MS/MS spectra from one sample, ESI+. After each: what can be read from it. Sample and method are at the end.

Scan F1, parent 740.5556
57.0343 | 162 [C3H5O+]
57.0707 | 319 [C4H9+]
59.0499 | 74 [C3H7O+]
69.0705 | 245 [C5H9+]
71.0862 | 280 [C5H11+]
81.0704 | 97 [C6H9+]
83.0860 | 301 [C6H11+]
85.1017 | 225 [C6H13+]
86.0969 | 602 [C5H12N+]
95.0859 | 121 [C7H11+]
97.1016 | 250 [C7H13+]
109.1015 | 78 [C8H13+]
111.1171 | 100 [C8H15+]
146.9817 | 999 [C2H5NaO4P+]
184.0733 | 541
535.5087 | 407
557.4916 | 198 [C35H66NaO3+]
681.4830 | 292 [C37H71NaO7P+]
Result: Probably PC O-32:1, C40H80NO7P, as [M+Na]+. Retention 67.3 min.

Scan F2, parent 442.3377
57.0344 | 77 [C3H5O+]
57.0707 | 37
59.0500 | 999 [C3H7O+]
69.0706 | 39
81.0704 | 57 [C6H9+]
86.0969 | 119
89.0604 | 22
90.9771 | 416
95.0859 | 23
104.1076 | 36
115.0755 | 37
117.0913 | 321 [C6H13O2+]
139.0152 | 40
175.1333 | 69 [C9H19O3+]
184.0736 | 35
220.9346 | 61
343.1728 | 45
347.2279 | 36
Result: Likely PPG (7), CC(O)COC(C)COC(C)COC(C)COC(C)COC(C)COC(C)CO or a close isomer (C21H44O8, [M+NH4]+). Class: Organooxygen compounds. Retention 67.4 min.
Candidates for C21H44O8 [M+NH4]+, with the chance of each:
PPG (7), CC(O)COC(C)COC(C)COC(C)COC(C)COC(C)COC(C)CO (33%)
CC(O)COCC(C)OCC(C)OCC(C)OCC(C)OCC(C)OCC(C)O (6%)
not listed (61%)

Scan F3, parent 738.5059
59.0498 | 375 [C3H7O+]
67.0547 | 217 [C5H7+]
69.0704 | 202 [C5H9+]
81.0703 | 171 [C6H9+]
83.0860 | 161 [C6H11+]
86.0970 | 346 [C5H12N+]
90.9770 | 303
91.0546 | 169 [C7H7+]
93.0701 | 220 [C7H9+]
95.0860 | 315 [C7H11+]
97.1016 | 179 [C7H13+]
109.1014 | 154 [C8H13+]
111.1168 | 149 [C8H15+]
146.9819 | 338
184.0732 | 999 [C5H15NO4P+]
339.2888 | 398
597.4874 | 310
738.5057 | 990 [C41H73NO8P+ precursor]
Result: Ion formula probably C41H73NO8P+. Retention 68.6 min.

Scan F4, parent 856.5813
67.0550 | 40 [C5H7+]
69.0705 | 65 [C5H9+]
71.0737 | 60
71.0862 | 51 [C5H11+]
81.0704 | 49 [C6H9+]
83.0862 | 57 [C6H11+]
86.0970 | 539 [C5H12N+]
90.9771 | 46
93.0704 | 39
95.0861 | 52 [C7H11+]
97.1015 | 39
104.1074 | 55 [C5H14NO+]
121.1017 | 40
146.9817 | 999 [C2H5NaO4P+]
184.0732 | 92
651.5316 | 70
673.5163 | 592 [C36H75NaO7P+]
674.5194 | 94
Result: Probably PC 40:6, C48H84NO8P, as [M+Na]+. Retention 68.8 min.

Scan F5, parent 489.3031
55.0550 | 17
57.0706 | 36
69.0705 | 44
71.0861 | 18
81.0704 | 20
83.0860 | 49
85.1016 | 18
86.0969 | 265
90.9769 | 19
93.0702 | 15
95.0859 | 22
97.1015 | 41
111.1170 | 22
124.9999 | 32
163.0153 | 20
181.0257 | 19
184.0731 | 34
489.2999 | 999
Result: Small ions: 111.1170 C8H15+, 97.1015 C7H13+, 95.0859 C7H11+, 93.0702 C7H9+, 86.0969 C5H12N+, 85.1016 C6H13+, 83.0860 C6H11+, 81.0704 C6H9+, 71.0861 C5H11+, 69.0705 C5H9+. Retention 68.9 min.

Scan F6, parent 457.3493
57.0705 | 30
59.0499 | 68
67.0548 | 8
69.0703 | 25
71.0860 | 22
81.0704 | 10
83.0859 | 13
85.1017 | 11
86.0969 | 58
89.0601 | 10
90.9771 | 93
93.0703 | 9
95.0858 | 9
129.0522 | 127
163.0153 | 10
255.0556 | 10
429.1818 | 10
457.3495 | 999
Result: Small ions: 95.0858 C7H11+, 93.0703 C7H9+, 89.0601 C4H9O2+, 86.0969 C5H12N+, 85.1017 C6H13+, 83.0859 C6H11+, 81.0704 C6H9+, 71.0860 C5H11+, 69.0703 C5H9+, 67.0548 C5H7+, 57.0705 C4H9+. Retention 69.5 min.

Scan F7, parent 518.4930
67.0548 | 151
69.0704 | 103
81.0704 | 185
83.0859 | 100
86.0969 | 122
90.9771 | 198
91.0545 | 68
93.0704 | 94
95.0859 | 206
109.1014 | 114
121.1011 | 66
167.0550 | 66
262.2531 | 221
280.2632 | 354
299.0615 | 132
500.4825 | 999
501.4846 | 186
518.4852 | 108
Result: Composition C34H64NO2+; not identified further. Retention 69.9 min.

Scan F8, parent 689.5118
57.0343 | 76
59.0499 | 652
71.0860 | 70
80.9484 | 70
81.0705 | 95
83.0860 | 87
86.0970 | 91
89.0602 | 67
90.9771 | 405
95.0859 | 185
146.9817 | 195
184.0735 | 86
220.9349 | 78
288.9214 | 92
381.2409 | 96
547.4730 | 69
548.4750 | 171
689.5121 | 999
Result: Small ions: 95.0859 C7H11+, 89.0602 C4H9O2+, 86.0970 C5H12N+, 83.0860 C6H11+, 81.0705 C6H9+, 71.0860 C5H11+. Retention 69.9 min.

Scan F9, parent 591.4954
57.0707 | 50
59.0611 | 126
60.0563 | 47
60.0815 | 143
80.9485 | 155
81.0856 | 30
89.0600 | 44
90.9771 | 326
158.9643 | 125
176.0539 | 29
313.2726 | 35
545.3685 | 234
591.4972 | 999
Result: Composition C35H68NaO5+; not identified further. Retention 71.3 min.

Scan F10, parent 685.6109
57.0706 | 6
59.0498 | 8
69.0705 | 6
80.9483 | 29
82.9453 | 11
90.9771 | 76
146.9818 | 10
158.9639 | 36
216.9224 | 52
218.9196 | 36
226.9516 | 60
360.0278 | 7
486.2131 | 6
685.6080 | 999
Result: Likely inorganic or metal-containing ion. Retention 71.7 min.

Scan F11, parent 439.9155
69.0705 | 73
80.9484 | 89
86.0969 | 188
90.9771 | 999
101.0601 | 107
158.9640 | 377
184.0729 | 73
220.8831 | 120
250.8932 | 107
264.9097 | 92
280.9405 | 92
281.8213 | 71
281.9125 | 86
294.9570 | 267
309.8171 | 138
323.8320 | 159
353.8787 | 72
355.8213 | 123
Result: Likely inorganic or metal-containing ion. Retention 71.8 min.

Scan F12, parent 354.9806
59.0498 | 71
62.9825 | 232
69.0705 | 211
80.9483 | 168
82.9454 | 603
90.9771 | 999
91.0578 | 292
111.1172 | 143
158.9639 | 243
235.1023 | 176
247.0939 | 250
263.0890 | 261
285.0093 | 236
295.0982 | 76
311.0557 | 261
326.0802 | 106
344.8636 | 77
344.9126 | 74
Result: Small ions: 111.1172 C8H15+, 69.0705 C5H9+, 59.0498 C3H7O+. Retention 71.9 min.

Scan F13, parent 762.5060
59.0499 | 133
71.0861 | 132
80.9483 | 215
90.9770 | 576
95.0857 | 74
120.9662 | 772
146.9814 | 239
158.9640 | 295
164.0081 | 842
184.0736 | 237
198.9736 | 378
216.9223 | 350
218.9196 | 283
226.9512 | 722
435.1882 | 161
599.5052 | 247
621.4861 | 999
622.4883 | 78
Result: Ion formula probably C41H74NNaO8P+. Retention 72.0 min.

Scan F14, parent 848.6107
59.0499 | 69 [C3H7O+]
69.0705 | 81 [C5H9+]
80.9484 | 74
83.0860 | 100 [C6H11+]
86.0969 | 414 [C5H12N+]
90.9771 | 189
95.0860 | 79 [C7H11+]
97.1016 | 90 [C7H13+]
146.9816 | 999 [C2H5NaO4P+]
158.9642 | 147
184.0732 | 257
216.9229 | 94
226.9515 | 291
597.4847 | 79
653.5494 | 73
665.5477 | 182
679.5609 | 84
848.6201 | 469 [C47H88NNaO8P+ precursor]
Result: Ion C47H88NNaO8P+, likely [M+Na]+ of C47H88NO8P; structure open. Class: Glycerophospholipids. Retention 72.1 min.

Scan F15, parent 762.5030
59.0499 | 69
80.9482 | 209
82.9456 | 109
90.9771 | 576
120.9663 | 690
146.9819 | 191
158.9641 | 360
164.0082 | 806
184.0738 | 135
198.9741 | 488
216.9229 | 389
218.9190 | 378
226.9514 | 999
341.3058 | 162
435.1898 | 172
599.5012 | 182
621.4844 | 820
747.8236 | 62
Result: Ion formula probably C41H74NNaO8P+. Much of the strong signal is not assigned to this ion. Retention 72.7 min.

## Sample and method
Sample origin: Vulcanidas insolatus
Instrument: Q Exactive
Preparation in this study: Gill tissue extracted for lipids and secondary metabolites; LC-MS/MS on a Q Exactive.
Material: gill tissue
Data set: Bathymodiolus comp
